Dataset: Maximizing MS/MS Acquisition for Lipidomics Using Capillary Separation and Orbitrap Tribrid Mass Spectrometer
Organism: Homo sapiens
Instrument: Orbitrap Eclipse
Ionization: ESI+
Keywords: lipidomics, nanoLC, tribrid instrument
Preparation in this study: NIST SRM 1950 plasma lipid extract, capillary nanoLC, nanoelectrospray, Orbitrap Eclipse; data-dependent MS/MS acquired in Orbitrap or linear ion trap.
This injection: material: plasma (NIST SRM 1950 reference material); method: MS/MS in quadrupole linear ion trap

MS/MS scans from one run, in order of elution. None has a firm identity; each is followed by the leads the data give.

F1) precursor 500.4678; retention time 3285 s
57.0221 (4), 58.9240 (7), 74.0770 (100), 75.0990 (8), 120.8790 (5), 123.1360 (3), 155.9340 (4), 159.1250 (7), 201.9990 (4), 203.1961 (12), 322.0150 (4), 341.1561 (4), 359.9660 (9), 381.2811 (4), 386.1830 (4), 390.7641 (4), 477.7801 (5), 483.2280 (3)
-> Best ion formula, uncertain: C30H62NO4+. This scan alone may not settle the call. Much of the strong signal is not assigned to this ion.

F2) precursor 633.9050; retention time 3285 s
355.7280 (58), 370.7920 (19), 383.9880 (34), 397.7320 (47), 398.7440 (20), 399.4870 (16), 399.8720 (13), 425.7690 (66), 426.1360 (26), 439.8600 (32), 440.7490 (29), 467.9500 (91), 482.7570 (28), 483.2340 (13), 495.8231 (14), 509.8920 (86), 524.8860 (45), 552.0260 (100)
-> Reads as inorganic or metal-containing ion.

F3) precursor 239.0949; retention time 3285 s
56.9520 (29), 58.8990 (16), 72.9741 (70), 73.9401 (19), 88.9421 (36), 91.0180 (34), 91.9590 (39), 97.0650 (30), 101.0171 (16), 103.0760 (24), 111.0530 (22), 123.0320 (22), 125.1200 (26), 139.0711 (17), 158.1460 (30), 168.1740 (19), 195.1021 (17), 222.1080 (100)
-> No formula scored well. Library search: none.

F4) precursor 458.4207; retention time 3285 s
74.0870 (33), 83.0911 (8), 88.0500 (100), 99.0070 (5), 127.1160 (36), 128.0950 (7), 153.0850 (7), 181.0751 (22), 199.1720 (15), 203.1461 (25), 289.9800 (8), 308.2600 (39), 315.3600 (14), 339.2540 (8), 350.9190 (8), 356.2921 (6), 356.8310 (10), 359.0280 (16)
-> Best ion formula, uncertain: C27H56NO4+. This scan alone may not settle the call. Much of the strong signal is not assigned to this ion.

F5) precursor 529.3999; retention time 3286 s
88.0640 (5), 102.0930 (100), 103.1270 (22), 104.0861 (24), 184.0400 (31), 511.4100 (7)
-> Best ion formula, uncertain: C32H53N2O4+. This scan alone may not settle the call. Much of the strong signal is not assigned to this ion.

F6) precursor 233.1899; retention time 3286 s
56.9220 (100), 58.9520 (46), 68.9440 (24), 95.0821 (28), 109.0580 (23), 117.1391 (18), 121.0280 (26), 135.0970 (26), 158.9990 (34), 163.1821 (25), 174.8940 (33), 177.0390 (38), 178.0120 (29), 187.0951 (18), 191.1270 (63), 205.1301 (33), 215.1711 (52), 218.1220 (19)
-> No formula scored well. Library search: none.

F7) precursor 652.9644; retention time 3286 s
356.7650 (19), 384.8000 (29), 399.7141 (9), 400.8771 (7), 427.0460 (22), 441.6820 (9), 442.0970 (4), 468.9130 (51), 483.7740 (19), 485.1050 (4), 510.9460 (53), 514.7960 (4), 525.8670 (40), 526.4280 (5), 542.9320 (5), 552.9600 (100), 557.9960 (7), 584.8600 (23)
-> Reads as inorganic or metal-containing ion.

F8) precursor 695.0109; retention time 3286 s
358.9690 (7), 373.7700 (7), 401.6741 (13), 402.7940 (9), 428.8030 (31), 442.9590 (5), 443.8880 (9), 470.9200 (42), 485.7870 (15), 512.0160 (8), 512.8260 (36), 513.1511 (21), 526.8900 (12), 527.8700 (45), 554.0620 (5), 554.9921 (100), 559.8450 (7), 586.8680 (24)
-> Reads as inorganic or metal-containing ion.

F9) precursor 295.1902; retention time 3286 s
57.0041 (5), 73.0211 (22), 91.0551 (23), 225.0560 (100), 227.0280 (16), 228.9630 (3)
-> Reads as siloxane background ion. This scan alone may not settle the call.

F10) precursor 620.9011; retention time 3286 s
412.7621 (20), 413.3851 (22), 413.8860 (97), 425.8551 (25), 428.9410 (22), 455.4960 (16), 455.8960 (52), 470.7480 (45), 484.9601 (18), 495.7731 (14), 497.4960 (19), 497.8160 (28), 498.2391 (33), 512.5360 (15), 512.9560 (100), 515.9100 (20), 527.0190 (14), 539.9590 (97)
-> Reads as inorganic or metal-containing ion.

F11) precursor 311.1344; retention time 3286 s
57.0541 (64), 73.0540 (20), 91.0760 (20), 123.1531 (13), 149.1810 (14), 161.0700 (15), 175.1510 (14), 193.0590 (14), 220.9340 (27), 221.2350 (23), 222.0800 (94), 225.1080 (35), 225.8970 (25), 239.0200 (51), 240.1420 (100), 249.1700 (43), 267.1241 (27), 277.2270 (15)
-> Reads as siloxane background ion. This scan alone may not settle the call.

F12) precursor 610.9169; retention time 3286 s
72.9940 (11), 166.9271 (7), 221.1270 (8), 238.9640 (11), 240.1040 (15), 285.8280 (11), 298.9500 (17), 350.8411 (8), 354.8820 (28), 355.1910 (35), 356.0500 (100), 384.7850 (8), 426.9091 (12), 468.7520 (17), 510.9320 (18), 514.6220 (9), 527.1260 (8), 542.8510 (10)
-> Reads as inorganic or metal-containing ion.

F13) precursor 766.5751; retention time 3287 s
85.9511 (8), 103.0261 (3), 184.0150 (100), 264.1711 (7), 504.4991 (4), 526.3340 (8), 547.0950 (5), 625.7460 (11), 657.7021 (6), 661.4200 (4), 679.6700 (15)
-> Best ion formula, uncertain: C44H81NO7P+. Likely class: Glycerophospholipids.
Peaks: 184.0150 C7H7NO3P+ | 264.1711 C12H27NO3P+

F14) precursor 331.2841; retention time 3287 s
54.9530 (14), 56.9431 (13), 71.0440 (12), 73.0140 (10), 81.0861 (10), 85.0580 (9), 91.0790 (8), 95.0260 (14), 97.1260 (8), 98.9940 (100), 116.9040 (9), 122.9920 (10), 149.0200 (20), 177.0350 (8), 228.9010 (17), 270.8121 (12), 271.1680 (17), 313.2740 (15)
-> Best ion formula, uncertain: C19H39O4+. Much of the strong signal is not assigned to this ion.

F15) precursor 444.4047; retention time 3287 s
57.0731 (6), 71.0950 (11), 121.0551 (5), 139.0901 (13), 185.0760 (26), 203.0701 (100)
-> Best ion formula, uncertain: C26H54NO4+.

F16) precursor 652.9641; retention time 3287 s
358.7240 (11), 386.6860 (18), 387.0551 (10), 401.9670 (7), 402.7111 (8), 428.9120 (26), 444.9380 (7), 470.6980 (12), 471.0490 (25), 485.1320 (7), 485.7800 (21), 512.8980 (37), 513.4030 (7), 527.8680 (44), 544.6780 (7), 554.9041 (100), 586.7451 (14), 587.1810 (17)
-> Reads as inorganic or metal-containing ion.

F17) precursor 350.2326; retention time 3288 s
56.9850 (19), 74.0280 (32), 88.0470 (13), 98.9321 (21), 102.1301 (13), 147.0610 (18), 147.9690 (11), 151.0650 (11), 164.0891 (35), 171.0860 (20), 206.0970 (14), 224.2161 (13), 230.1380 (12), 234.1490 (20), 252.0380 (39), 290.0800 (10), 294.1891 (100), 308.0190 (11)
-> Best ion formula, uncertain: C20H32NO4+. Much of the strong signal is not assigned to this ion.

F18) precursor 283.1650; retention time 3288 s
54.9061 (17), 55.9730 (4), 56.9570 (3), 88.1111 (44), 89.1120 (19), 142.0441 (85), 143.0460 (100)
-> Best ion formula, uncertain: C14H23N2O4+. This scan alone may not settle the call.

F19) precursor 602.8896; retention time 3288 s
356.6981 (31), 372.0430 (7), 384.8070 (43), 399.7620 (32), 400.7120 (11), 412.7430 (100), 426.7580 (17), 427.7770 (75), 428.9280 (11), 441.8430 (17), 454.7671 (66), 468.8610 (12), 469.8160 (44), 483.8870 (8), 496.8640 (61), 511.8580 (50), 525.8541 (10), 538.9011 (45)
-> Reads as inorganic or metal-containing ion.

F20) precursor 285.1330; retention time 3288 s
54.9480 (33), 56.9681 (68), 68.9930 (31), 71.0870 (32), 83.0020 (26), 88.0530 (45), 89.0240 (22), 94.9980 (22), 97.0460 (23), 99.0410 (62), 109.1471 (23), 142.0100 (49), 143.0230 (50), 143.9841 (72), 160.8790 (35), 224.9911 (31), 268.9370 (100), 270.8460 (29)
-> No formula scored well. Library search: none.

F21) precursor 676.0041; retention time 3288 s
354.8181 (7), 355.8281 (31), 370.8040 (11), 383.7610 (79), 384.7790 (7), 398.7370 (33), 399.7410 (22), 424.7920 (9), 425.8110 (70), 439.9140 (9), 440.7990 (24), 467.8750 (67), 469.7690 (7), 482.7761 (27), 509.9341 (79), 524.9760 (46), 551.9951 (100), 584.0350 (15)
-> Reads as inorganic or metal-containing ion.

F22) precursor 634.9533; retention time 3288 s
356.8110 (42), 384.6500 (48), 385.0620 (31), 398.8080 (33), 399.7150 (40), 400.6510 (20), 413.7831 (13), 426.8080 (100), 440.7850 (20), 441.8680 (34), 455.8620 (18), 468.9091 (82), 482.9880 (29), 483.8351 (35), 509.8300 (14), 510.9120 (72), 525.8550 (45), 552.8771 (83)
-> Reads as inorganic or metal-containing ion.

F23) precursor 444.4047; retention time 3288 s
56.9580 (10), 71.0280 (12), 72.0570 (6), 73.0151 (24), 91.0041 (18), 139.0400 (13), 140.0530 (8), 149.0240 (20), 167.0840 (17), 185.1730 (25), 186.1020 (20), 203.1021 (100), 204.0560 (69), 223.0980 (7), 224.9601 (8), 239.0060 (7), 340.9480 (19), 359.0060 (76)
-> Best ion formula, uncertain: C26H54NO4+. Much of the strong signal is not assigned to this ion.

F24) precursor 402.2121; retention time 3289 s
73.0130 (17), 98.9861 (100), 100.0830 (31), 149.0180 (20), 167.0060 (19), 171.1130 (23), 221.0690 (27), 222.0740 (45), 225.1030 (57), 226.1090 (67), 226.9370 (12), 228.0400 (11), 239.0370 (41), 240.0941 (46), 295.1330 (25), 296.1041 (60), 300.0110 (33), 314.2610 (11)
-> Reads as siloxane background ion. This scan alone may not settle the call.

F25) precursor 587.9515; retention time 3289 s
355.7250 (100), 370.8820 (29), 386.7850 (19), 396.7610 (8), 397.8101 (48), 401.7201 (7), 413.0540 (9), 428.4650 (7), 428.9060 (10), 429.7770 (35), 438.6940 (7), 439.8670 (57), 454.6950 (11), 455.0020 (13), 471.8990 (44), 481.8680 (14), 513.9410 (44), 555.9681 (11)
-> Reads as inorganic or metal-containing ion.
